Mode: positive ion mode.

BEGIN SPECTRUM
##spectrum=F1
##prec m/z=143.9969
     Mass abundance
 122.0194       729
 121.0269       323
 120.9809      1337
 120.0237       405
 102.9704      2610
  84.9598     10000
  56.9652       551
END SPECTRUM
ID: Reads as inorganic or metal-containing ion. Eluted at 0.1 min.

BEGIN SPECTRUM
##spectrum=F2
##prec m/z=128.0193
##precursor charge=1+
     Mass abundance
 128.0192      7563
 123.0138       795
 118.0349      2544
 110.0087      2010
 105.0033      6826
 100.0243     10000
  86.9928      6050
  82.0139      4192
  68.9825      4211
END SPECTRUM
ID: Reads as magnesium adduct ion (MgC3H6NO3+). Eluted at 0.3 min.

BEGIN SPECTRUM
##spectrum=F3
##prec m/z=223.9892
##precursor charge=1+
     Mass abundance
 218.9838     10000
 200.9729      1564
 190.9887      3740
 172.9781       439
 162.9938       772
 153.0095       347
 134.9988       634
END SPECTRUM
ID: Reads as metal adduct ion. Eluted at 0.3 min.

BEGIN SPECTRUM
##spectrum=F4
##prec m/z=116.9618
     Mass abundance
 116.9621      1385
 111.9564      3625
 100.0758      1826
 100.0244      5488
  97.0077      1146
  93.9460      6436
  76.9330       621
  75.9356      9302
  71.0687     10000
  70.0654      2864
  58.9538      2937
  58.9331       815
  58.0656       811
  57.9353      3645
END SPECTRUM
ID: Reads as inorganic or metal-containing ion. This scan alone may not settle the call. Eluted at 0.3 min.

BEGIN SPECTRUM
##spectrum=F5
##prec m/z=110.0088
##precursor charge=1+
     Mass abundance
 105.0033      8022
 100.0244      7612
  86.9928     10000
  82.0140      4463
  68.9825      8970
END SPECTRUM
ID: Reads as magnesium adduct ion (MgC3H4NO2+). Eluted at 0.3 min.

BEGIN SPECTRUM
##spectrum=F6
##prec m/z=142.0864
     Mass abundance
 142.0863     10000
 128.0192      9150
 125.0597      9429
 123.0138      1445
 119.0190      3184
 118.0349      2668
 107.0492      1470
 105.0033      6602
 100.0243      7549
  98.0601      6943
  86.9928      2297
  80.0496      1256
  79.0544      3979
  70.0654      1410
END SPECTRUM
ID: Best ion formula, uncertain: C7H12NO2+. Much of the strong signal is not assigned to this ion. Eluted at 0.3 min.

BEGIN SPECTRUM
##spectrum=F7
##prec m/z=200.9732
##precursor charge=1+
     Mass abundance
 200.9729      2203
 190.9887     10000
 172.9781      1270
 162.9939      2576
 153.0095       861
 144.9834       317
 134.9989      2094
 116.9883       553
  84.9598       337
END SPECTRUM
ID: Reads as calcium adduct ion (CaC8H3NO3+). Eluted at 0.3 min.

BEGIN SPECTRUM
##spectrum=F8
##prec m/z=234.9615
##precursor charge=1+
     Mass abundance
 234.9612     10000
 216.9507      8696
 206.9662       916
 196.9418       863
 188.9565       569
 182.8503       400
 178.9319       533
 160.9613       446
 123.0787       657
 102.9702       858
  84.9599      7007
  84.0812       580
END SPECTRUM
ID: Reads as inorganic or metal-containing ion. Eluted at 0.2 min.

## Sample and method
Source given for the study: environmental samples
Mass spectrometer: Q Exactive
Method: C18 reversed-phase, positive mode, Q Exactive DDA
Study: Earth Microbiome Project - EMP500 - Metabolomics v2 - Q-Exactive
